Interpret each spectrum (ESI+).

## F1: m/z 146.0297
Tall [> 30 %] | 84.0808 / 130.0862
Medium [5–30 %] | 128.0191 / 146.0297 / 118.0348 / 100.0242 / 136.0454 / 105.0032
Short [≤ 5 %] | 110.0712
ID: Reads as magnesium adduct ion (MgC3H8NO4+). Estimated probability 0.67. Observed at 0.2 min.

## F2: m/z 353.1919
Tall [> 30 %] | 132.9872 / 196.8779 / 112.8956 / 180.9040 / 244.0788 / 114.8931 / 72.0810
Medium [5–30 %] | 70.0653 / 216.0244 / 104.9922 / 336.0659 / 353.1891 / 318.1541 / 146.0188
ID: Losses from the precursor: H2O + NH3 to 318.1541. Fragments with one fitting formula: 72.0810 C4H10N+, 70.0653 C4H8N+. Observed at 0.3 min.

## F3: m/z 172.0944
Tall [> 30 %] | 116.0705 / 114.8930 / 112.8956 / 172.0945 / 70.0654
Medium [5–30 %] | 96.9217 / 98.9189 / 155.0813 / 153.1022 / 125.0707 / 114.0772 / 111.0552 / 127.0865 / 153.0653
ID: Fragments with one fitting formula: 127.0865 C6H11N2O+, 125.0707 C6H9N2O+, 116.0705 C5H10NO2+, 111.0552 C5H7N2O+. Observed at 0.3 min.

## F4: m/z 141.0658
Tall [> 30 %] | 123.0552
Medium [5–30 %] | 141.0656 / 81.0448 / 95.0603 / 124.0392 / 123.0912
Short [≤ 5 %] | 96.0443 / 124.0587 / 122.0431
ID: [M+H]+ of C6H8N2O2; best candidate, uncertain: imidazole propionate, O=C(O)CCc1c[nH]cn1. Likely class: Azoles. Estimated probability 0.52. Observed at 0.3 min.
Chance of each structure for C6H8N2O2 [M+H]+: 52% imidazole propionate, O=C(O)CCc1c[nH]cn1; 5% 2-(1,2-dihydropyrazin-2-yl)acetic acid, O=C(O)CC1C=NC=CN1; 43% other
Peak formulas, by exact mass: 81.0448 C4H5N2+ (C2H4O2 lost); 95.0603 C5H7N2+ (CH2O2 lost); 96.0443 C5H6NO+ (CH3NO lost); 123.0552 C6H7N2O+ (H2O lost); 124.0392 C6H6NO2+ (NH3 lost); 141.0656 C6H9N2O2+ precursor

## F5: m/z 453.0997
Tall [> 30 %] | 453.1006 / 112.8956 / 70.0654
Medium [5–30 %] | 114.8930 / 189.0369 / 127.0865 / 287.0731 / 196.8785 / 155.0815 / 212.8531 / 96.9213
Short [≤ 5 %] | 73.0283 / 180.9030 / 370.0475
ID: Fragments with one fitting formula: 155.0815 C7H11N2O2+, 127.0865 C6H11N2O+, 73.0283 C3H5O2+, 70.0654 C4H8N+. Observed at 0.3 min.

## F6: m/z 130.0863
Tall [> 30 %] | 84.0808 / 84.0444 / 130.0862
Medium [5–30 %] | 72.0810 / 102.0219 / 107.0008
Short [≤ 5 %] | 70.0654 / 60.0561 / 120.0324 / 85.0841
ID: [M+H]+ of C6H11NO2; best candidate, uncertain: Pipecolic acid, O=C(O)C1CCCCN1. Likely class: Carboxylic acids and derivatives. Estimated probability 0.68. Observed at 0.2 min.
Chance of each structure for C6H11NO2 [M+H]+: 68% Pipecolic acid, O=C(O)C1CCCCN1; 32% other
Peak formulas, by exact mass: 72.0810 C4H10N+ (C2H2O2 lost); 84.0444 C4H6NO+ (C2H6O lost); 84.0808 C5H10N+ (CH2O2 lost); 130.0862 C6H12NO2+ precursor

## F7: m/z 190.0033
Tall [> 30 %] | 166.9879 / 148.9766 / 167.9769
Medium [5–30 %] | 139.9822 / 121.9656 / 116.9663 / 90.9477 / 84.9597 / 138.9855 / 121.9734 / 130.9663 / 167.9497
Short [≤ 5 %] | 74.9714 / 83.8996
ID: Likely inorganic or metal-containing ion. Estimated probability 0.80. Observed at 0.1 min.

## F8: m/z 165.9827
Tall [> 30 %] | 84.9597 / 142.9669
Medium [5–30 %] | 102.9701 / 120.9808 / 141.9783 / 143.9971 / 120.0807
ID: Likely inorganic or metal-containing ion. Estimated probability 0.80. Observed at 0.2 min.

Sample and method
Source: Homo sapiens
Acquired on: Q Exactive
Preparation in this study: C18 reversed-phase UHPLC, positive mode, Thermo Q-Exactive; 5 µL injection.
This injection: method: C18 reversed-phase, positive mode, Q Exactive; time: 12:00
Dataset: SEED - - part 1 Jan 2018
Tags: SEED, Human
Accession: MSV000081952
